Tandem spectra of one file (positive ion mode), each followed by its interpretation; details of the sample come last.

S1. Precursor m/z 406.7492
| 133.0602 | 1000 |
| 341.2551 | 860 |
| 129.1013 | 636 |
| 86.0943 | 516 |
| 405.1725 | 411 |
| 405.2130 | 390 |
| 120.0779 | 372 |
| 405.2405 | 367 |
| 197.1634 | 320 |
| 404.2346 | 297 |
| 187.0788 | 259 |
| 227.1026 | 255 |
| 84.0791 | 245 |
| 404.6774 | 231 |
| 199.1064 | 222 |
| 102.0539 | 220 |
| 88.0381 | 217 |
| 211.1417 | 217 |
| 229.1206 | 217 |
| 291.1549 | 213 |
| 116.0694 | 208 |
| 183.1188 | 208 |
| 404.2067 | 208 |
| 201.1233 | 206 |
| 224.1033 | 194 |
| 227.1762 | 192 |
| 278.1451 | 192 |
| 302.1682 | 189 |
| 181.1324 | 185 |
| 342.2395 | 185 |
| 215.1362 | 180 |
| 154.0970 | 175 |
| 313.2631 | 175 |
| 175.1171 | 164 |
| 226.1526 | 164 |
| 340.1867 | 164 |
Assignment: By mass alone: 116.0694 C5H10NO2+, 102.0539 C4H8NO2+, 88.0381 C3H6NO2+. Retention time: 2.6 min.

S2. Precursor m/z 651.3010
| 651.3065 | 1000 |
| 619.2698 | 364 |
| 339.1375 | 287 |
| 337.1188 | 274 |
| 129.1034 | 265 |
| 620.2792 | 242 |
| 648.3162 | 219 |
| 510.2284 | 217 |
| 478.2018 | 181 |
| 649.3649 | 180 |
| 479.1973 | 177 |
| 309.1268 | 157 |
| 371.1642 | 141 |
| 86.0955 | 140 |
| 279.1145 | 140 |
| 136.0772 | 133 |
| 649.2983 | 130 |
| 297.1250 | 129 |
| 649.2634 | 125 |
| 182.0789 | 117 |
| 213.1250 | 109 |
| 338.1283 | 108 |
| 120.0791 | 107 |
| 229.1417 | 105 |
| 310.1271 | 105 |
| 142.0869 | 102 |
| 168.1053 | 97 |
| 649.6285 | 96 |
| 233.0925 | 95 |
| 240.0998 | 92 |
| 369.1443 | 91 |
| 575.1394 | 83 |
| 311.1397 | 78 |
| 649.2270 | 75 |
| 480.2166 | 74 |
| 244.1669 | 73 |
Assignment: Precursor loses CH4O to 619.2698. By mass alone: 129.1034 C6H13N2O+, 86.0955 C5H12N+. Possible markers: 86.0955 (leucine or isoleucine immonium). Retention time: 3.5 min.

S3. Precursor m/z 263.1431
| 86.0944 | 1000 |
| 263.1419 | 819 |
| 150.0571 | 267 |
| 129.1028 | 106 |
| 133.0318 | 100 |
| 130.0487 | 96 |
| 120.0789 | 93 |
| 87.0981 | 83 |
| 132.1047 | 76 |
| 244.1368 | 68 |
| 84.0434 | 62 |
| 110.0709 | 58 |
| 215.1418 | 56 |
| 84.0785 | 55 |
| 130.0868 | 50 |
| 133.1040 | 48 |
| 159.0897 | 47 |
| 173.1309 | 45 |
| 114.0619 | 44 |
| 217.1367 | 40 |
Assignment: The ion is C11H23N2O3S+. A better scan would help confirm this. Retention time: 2.0 min.

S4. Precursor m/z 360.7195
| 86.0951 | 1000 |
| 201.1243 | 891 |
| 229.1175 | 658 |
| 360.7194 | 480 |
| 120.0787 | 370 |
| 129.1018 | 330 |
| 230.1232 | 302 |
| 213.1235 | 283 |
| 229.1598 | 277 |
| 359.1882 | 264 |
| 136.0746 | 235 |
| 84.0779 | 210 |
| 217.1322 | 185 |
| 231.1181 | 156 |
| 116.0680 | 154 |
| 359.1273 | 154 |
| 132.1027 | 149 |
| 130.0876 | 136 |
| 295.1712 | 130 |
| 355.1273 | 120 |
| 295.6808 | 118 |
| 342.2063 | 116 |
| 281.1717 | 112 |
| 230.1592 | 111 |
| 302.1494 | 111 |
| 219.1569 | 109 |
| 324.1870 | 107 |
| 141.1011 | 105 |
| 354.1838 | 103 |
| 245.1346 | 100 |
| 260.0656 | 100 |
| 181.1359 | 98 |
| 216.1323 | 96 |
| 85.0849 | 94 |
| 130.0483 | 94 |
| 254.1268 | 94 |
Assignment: By mass alone: 132.1027 C6H14NO2+, 86.0951 C5H12N+. Possible markers: 86.0951 (leucine or isoleucine immonium). Retention time: 2.8 min.

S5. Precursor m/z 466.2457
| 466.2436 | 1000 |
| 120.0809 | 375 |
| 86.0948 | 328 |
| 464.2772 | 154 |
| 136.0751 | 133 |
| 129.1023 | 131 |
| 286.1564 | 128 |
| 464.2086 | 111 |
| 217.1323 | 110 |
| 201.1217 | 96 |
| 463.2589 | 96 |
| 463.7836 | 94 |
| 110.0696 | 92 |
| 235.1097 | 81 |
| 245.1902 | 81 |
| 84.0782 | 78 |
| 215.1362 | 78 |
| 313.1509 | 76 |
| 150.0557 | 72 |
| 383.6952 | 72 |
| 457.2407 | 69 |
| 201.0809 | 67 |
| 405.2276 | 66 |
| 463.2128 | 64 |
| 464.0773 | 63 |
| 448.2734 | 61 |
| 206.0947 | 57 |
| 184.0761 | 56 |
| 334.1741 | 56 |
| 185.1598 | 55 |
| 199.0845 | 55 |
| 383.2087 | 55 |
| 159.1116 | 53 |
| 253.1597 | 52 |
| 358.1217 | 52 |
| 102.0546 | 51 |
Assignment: By mass alone: 120.0809 C8H10N+, 102.0546 C4H8NO2+. Possible markers: 120.0809 (phenylalanine immonium). Retention time: 3.3 min.

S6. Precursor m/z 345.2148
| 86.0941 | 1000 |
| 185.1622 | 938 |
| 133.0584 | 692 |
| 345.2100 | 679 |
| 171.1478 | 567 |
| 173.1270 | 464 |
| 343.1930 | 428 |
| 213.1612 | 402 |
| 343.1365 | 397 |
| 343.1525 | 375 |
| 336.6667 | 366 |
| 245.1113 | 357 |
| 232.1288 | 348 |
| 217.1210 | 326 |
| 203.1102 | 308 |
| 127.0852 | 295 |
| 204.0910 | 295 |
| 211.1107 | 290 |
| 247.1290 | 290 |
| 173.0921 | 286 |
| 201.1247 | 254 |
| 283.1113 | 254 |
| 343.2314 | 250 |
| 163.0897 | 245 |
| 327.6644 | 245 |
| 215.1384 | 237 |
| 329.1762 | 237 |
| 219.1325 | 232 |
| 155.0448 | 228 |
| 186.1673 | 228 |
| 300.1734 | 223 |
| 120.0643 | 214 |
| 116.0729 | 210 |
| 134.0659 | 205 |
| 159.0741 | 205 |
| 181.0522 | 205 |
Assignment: Ion formula probably C15H29N4O5+. The call may need more than this one scan. Retention time: 1.5 min.

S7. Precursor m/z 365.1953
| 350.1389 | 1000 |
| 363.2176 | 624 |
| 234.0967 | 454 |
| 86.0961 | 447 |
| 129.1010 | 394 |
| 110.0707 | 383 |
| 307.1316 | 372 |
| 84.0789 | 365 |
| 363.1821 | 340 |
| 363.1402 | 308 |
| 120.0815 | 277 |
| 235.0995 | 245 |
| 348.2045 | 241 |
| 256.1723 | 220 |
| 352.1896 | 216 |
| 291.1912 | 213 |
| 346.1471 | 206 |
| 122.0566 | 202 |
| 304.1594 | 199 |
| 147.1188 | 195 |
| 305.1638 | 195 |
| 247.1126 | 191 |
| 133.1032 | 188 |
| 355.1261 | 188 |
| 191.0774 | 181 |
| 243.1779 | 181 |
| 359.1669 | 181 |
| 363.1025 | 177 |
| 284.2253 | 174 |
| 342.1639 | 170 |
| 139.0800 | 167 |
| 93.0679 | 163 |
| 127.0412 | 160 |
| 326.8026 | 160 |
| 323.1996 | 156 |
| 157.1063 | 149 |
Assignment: By mass alone: 120.0815 C8H10N+, 86.0961 C5H12N+. Possible markers: 120.0815 (phenylalanine immonium), 86.0961 (leucine or isoleucine immonium). Retention time: 3.1 min.

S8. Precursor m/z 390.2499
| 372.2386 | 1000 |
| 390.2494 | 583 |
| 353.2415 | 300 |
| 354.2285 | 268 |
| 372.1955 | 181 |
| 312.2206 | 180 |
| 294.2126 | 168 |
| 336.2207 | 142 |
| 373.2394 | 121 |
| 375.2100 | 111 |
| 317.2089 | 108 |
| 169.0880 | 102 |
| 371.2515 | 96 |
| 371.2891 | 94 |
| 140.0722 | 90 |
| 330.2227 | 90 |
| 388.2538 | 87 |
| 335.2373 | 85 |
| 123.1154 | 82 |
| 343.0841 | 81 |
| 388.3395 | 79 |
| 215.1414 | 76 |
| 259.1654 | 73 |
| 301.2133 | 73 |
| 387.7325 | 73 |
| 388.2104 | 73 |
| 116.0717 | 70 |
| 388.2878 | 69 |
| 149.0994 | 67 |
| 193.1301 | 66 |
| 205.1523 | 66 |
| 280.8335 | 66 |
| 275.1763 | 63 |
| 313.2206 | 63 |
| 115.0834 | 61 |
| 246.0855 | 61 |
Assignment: Ion formula probably C19H36NO7+. Confidence 0.75. Retention time: 4.2 min.
Fragment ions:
390.2494 precursor
372.2386 C19H34NO6+
354.2285 C19H32NO5+
123.1154 C9H15+
116.0717 C5H10NO2+

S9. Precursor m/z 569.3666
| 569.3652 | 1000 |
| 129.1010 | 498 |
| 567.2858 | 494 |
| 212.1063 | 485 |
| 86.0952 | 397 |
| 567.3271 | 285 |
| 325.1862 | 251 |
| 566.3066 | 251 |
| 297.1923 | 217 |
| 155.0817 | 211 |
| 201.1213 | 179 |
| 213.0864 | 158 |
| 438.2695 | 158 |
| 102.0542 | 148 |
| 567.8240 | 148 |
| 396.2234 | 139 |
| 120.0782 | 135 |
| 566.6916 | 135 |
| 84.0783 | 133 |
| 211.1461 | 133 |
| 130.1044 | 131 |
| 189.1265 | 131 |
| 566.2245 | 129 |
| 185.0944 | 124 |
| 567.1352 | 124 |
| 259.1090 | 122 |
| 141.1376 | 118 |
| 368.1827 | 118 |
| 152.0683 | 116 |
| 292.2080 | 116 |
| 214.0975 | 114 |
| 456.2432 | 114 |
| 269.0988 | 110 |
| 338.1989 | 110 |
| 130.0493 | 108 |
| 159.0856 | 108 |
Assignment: By mass alone: 141.1376 C8H17N2+, 102.0542 C4H8NO2+, 86.0952 C5H12N+. Possible markers: 86.0952 (leucine or isoleucine immonium). Retention time: 3.7 min.

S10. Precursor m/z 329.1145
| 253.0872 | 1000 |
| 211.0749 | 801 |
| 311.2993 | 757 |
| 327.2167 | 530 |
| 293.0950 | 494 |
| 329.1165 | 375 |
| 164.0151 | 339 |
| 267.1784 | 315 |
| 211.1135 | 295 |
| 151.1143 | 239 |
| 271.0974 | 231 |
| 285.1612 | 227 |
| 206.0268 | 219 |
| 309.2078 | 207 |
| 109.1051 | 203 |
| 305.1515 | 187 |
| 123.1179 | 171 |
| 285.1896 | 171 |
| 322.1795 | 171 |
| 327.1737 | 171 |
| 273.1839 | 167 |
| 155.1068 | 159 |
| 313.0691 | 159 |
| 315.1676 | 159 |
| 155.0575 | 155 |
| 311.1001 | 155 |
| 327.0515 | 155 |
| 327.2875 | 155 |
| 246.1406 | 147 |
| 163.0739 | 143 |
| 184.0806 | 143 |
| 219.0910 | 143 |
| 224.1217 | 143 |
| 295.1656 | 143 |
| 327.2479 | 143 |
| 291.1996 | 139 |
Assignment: Ion formula probably C17H17N2O5+. The call may need more than this one scan. Retention time: 4.1 min.

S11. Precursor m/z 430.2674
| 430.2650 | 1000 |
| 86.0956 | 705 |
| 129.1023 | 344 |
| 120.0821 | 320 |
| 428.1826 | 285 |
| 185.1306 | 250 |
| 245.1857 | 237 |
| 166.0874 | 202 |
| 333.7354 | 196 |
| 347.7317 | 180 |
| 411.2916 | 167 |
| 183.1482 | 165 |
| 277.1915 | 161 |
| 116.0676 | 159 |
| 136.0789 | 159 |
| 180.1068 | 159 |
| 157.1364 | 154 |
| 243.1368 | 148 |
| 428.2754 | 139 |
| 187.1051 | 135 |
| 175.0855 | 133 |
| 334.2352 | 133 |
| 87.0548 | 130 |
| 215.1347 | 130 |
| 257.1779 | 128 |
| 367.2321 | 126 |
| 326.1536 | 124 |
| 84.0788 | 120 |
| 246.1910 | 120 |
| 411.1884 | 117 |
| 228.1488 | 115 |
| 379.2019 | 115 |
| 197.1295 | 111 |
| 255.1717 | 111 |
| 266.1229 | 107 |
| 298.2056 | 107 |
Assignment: By mass alone: 87.0548 C3H7N2O+, 86.0956 C5H12N+. Possible markers: 86.0956 (leucine or isoleucine immonium). Retention time: 3.4 min.

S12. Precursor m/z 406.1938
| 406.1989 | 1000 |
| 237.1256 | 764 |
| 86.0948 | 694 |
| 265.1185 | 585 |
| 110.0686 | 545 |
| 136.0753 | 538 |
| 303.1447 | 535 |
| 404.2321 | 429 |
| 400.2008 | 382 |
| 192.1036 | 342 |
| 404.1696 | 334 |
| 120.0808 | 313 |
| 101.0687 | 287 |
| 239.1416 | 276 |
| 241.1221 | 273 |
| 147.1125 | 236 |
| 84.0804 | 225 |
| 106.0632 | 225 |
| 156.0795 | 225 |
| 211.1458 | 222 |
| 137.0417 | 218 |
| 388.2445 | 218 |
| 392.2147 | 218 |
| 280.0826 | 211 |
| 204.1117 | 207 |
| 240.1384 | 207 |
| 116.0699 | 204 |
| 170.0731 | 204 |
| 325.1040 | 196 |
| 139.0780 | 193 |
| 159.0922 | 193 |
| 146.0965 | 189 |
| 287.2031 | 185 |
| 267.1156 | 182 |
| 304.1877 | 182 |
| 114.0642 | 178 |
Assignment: By mass alone: 146.0965 C10H12N+, 120.0808 C8H10N+, 116.0699 C5H10NO2+, 84.0804 C5H10N+. Possible markers: 120.0808 (phenylalanine immonium), 84.0804 (lysine or pipecolate immonium). Retention time: 3.3 min.

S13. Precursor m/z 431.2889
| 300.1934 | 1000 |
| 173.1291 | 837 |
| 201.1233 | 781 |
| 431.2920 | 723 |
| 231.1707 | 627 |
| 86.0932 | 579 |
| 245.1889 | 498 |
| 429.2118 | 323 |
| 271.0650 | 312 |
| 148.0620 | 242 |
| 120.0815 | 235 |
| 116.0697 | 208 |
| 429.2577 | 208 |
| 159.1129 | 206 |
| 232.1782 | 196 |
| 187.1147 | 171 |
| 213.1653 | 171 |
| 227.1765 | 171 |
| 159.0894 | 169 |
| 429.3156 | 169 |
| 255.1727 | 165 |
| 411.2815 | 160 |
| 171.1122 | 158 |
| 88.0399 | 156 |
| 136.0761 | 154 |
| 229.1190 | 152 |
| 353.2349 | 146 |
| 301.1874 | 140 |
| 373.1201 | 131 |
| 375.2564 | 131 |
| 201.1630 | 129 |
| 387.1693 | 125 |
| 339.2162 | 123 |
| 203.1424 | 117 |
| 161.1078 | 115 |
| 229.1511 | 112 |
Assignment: Precursor loses HF to 411.2815. By mass alone: 120.0815 C8H10N+, 116.0697 C5H10NO2+, 88.0399 C3H6NO2+. Possible markers: 120.0815 (phenylalanine immonium). Retention time: 3.0 min.

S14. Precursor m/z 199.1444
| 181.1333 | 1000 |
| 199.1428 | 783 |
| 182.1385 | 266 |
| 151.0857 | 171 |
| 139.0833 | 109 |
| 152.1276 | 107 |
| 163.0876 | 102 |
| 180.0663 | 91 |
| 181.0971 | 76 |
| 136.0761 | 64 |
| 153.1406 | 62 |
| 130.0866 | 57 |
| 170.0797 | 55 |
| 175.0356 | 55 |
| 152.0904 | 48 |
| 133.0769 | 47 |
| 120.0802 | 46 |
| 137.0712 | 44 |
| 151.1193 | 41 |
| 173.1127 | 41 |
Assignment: C10H19N2O2+; most likely C10H18N2O2 as [M+H]+. No structure assigned. Confidence 0.81. Retention time: 1.6 min.
Fragment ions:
199.1428 precursor
181.1333 C10H17N2O+
151.0857 C8H11N2O+
137.0712 C7H9N2O+
136.0761 C8H10NO+
133.0769 C8H9N2+
130.0866 C6H12NO2+
120.0802 C8H10N+

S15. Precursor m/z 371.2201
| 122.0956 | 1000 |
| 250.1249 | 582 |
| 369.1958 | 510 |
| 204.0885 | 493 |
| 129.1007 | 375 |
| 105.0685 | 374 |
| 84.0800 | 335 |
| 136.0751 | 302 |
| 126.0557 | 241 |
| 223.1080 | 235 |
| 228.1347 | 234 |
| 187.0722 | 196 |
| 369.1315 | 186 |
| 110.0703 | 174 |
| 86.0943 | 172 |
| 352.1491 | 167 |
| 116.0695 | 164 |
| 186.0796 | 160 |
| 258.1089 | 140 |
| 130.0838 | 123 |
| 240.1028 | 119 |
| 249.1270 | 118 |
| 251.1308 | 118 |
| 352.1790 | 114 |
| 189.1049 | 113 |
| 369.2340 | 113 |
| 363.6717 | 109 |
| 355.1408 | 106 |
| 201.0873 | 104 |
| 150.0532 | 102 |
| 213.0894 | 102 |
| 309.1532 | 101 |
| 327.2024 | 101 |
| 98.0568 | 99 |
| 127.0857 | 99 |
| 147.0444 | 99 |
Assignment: By mass alone: 126.0557 C6H8NO2+, 116.0695 C5H10NO2+, 84.0800 C5H10N+. Possible markers: 84.0800 (lysine or pipecolate immonium). Retention time: 1.6 min.

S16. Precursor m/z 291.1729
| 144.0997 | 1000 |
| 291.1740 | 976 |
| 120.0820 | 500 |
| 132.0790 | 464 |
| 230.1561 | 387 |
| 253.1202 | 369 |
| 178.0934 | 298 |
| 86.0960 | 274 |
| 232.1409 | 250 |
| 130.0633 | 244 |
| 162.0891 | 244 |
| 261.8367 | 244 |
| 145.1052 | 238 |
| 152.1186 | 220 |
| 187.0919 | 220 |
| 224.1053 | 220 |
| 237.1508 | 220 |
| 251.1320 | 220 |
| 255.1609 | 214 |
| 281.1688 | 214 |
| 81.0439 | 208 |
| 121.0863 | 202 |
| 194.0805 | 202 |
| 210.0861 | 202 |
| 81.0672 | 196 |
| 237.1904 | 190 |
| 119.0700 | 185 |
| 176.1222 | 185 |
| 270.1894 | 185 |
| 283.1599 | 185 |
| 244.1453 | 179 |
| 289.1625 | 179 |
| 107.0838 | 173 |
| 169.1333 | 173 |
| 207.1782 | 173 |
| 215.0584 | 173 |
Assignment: By mass alone: 119.0700 C5H11O3+, 86.0960 C5H12N+. Possible markers: 86.0960 (leucine or isoleucine immonium). Retention time: 3.2 min.

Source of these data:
Species: Mus musculus
Acquired on: maXis
Preparation in this study: Extracts of mouse samples analysed by LC-MS on a maXis qTOF; extraction solvent blanks included.
Dataset: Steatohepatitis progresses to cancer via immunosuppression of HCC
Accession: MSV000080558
